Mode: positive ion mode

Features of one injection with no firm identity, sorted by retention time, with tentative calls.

Scan(Spectrum="F1", Precursor=342.0969, RtS=181, peaks={342.0965: (82, "C18H16NO6+ (precursor)"), 340.1281: 6, 325.0892: 12, 324.0855: (100, "C18H14NO5+"), 324.0541: 12, 320.8571: 6, 314.0665: (11, "C16H12NO6+"), 299.1248: 6, 296.0464: 6, 282.0693: 19, 281.1293: 6, 275.1486: 7, 254.0543: 6, 253.0757: 5, 243.0850: 7, 237.1107: 6, 225.0741: 8, 224.0659: 17, 213.0719: 6, 211.0566: 7, 210.0515: (15, "C10H10O5+•"), 197.0414: 9, 196.0734: (23, "C10H12O4+•"), 182.9469: 6, 182.0583: (45, "C9H10O4+•"), 177.1216: 12, 172.9659: 8, 145.0627: 8})
Annotation: Tentative composition C18H16NO6+. Confidence 0.57.

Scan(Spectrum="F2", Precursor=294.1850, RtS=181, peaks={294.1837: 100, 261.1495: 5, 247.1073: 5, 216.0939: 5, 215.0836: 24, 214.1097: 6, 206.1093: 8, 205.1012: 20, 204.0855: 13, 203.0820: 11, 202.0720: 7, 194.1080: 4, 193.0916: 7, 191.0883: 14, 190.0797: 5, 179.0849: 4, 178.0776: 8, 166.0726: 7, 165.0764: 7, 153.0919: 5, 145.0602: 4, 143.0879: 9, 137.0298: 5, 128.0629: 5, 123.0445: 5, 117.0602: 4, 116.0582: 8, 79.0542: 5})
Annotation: Tentative composition C20H24NO+. A better scan would help confirm this.

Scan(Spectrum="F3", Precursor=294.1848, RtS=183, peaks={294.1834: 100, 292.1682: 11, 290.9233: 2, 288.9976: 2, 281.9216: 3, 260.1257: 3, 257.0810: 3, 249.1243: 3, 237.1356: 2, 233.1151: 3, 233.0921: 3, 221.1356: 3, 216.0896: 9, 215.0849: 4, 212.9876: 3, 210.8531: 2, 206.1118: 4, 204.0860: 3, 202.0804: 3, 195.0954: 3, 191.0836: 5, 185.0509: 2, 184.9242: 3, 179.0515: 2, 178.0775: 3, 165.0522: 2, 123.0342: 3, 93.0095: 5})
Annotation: Tentative composition C20H24NO+.

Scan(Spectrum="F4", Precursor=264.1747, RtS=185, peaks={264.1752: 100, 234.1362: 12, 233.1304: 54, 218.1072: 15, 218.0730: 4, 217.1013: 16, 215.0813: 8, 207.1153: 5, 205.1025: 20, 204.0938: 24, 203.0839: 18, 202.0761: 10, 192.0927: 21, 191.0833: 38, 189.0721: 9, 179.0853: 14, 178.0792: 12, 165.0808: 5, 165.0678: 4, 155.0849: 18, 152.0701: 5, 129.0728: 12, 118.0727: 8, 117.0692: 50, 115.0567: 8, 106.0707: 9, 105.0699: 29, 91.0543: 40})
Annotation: The ion is C19H22N+. A better scan would help confirm this.

Scan(Spectrum="F5", Precursor=233.1320, RtS=185, peaks={233.1333: (100, "C18H17+ (precursor)"), 219.1111: 8, 218.1093: (15, "C17H14+•"), 218.0547: 2, 217.0992: 13, 215.0894: 4, 205.1010: (10, "C16H13+"), 204.0899: 10, 203.0849: (20, "C16H11+"), 202.0733: 8, 200.0544: 3, 192.0936: (4, "C15H12+•"), 191.0841: (17, "C15H11+"), 190.0762: (5, "C15H10+•"), 189.0677: 7, 179.0780: 5, 178.0759: 12, 165.0703: (3, "C13H9+"), 155.0820: 8, 153.0692: (6, "C12H9+"), 141.0690: (6, "C11H9+"), 129.0709: 5, 128.0602: 4, 117.0709: 19, 105.0700: (21, "C8H9+"), 103.0554: 2, 92.0583: 3, 91.0539: (14, "C7H7+")})
Annotation: The ion is C18H17+. A better scan would help confirm this. Confidence 0.98.

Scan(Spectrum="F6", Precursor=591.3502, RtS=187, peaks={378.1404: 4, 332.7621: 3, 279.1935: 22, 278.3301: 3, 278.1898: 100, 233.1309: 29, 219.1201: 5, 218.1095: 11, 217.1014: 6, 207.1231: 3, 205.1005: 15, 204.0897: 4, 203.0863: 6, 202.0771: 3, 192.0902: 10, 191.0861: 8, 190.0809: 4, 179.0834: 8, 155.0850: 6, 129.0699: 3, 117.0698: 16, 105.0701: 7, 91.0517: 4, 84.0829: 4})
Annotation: Low-mass fragments fit 155.0850 C12H11+, 117.0698 C9H9+, 105.0701 C8H9+.

Scan(Spectrum="F7", Precursor=330.1326, RtS=187, peaks={330.1294: (6, "C18H20NO5+ (precursor)"), 303.0961: 4, 302.1021: (11, "C16H16NO5+"), 300.0854: (11, "C16H14NO5+"), 285.0943: 27, 284.0911: (100, "C16H14NO4+"), 283.0800: 6, 282.0737: 14, 240.0643: (8, "C14H10NO3+"), 228.1066: 7, 227.0552: 4, 201.1095: 4, 200.1084: 11, 199.0998: 3, 186.0872: 4, 183.1190: 3, 170.0967: 3, 156.0766: 5, 153.0616: 4, 144.0806: (8, "C10H10N+")})
Annotation: C18H20NO5+; most likely C18H19NO5 as [M+H]+. No structure assigned. Confidence 0.87.

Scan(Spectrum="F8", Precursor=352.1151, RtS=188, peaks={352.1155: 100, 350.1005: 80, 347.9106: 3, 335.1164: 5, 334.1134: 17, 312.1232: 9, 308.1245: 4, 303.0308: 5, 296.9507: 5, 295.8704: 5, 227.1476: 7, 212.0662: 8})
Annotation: The ion is C18H19NNaO5+. Another ion of the same compound would help confirm this.

Scan(Spectrum="F9", Precursor=330.1335, RtS=188, peaks={328.1155: 3, 303.1049: 6, 302.1035: (19, "C16H16NO5+"), 301.0887: 7, 300.0854: (31, "C16H14NO5+"), 285.0948: 19, 284.0913: (100, "C16H14NO4+"), 283.0789: 7, 282.0771: (23, "C16H12NO4+"), 240.0668: 4, 198.0910: (8, "C13H12NO+"), 156.0800: (7, "C11H10N+")})
Annotation: C18H20NO5+; most likely C18H19NO5 as [M+H]+. No structure assigned. Confidence 0.88.

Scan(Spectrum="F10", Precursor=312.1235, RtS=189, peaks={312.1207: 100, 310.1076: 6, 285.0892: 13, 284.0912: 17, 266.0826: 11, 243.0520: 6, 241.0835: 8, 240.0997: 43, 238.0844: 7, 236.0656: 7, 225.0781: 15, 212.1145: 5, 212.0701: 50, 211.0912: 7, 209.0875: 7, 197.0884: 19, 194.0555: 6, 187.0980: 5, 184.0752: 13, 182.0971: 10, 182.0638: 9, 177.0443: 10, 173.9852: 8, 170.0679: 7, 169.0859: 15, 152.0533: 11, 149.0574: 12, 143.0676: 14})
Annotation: C18H18NO4+; most likely C18H17NO4 as [M+H]+. No structure assigned.

Scan(Spectrum="F11", Precursor=278.1904, RtS=189, peaks={278.1895: (100, "C20H24N+ (precursor)"), 234.1351: 5, 233.1321: (25, "C18H17+"), 218.1092: (5, "C17H14+•"), 217.0974: 7, 216.0908: 6, 215.0859: 4, 213.1181: 2, 206.1036: 4, 205.0982: 9, 204.0943: (11, "C16H12+•"), 203.0836: 10, 202.0767: 10, 192.0888: 6, 191.0833: 19, 189.0676: 4, 179.0809: 8, 178.0777: (13, "C14H10+•"), 177.0817: 3, 166.0774: 2, 155.0822: 5, 141.0710: 3, 129.0703: (7, "C10H9+"), 117.0693: (18, "C9H9+"), 115.0497: 3, 105.0708: (13, "C8H9+"), 91.0541: (19, "C7H7+"), 79.0564: 2})
Annotation: The ion is C20H24N+. A better scan would help confirm this. Confidence 0.97.

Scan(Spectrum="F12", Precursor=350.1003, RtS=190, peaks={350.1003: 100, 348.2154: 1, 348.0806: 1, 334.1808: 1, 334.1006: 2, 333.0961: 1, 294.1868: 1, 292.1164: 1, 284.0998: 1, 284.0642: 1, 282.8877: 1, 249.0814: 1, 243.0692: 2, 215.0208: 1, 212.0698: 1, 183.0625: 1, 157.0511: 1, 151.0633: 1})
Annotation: The ion is C18H17NNaO5+. Another ion of the same compound would help confirm this.

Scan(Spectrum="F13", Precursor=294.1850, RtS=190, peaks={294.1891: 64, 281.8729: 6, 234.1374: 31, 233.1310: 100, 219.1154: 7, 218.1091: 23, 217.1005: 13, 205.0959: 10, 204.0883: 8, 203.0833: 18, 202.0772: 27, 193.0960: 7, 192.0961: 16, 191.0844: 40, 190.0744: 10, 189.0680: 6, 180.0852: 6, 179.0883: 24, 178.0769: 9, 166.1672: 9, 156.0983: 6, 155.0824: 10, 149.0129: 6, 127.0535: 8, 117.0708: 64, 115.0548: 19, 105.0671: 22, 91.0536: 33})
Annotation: Ranked ion formulas (unconfirmed): C20H24NO+ (53% of fragment height). Top candidate: [M+H]+ of C20H23NO. Under C20H24NO+: fragments: 233.1310 C18H17+, 217.1005 C17H13+, 191.0844 C15H11+, 127.0535 C10H7+, 117.0708 C9H9+, 115.0548 C9H7+, 91.0536 C7H7+.

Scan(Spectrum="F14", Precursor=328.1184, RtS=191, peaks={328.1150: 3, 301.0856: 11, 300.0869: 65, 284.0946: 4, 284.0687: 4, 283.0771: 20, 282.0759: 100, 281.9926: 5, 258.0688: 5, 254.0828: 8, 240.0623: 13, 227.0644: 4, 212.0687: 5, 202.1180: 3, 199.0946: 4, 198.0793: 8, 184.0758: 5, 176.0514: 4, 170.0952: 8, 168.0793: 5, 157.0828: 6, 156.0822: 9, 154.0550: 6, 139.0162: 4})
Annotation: Neutral losses: C2H4 to 300.0869, C2H6O to 282.0759.

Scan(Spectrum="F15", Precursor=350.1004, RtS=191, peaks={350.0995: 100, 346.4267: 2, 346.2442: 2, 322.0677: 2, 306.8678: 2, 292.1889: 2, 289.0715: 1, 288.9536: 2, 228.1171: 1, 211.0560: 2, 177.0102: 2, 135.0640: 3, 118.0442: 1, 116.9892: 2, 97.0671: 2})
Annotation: The ion is C18H17NNaO5+. Another ion of the same compound would help confirm this.

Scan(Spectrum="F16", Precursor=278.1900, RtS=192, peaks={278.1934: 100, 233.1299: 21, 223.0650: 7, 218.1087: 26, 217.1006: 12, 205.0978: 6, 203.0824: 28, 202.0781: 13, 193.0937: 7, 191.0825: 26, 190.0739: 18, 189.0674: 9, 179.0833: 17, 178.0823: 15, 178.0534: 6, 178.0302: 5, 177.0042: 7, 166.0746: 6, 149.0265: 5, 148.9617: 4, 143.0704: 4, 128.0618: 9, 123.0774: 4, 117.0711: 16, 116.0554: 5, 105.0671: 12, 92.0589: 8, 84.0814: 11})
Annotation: Low-mass fragments fit 84.0814 C5H10N+.

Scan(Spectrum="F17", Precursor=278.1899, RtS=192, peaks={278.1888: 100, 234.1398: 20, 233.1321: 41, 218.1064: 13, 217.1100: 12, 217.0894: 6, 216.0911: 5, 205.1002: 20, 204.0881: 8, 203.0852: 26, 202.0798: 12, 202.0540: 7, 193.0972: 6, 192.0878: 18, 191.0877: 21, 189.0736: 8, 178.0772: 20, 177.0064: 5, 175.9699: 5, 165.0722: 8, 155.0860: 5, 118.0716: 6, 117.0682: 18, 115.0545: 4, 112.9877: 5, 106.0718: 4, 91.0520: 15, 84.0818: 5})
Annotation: The ion is C20H24N+.

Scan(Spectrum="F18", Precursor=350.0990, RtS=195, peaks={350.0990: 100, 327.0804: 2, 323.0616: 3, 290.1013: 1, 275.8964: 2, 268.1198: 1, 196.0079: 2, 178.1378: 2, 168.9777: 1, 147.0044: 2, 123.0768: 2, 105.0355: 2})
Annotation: The ion is C18H17NNaO5+. Another ion of the same compound would help confirm this.

Scan(Spectrum="F19", Precursor=268.0971, RtS=211, peaks={268.0963: (100, "C16H14NO3+ (precursor)"), 249.1102: 2, 213.1110: 4, 212.1073: (21, "C14H14NO+"), 192.9306: 4, 186.8210: 3, 185.1129: 10, 184.1124: (58, "C13H14N+"), 182.0944: 2, 168.0793: 4, 167.0753: 2, 165.0863: 2, 157.0968: 2, 156.0804: (5, "C11H10N+"), 155.0872: 3, 154.0637: 2, 143.0859: (3, "C11H11+"), 129.0687: (4, "C10H9+")})
Annotation: The ion is C16H14NO3+. Likely class: Coumarins and derivatives. A better scan would help confirm this. Confidence 0.94.
Structure candidates for C16H15NO4 [M+H-H2O]+, most likely first: Coumarin 343, O=C(O)c1cc2cc3c4c(c2oc1=O)CCCN4CCC3, p=0.30 | something else, p=0.70
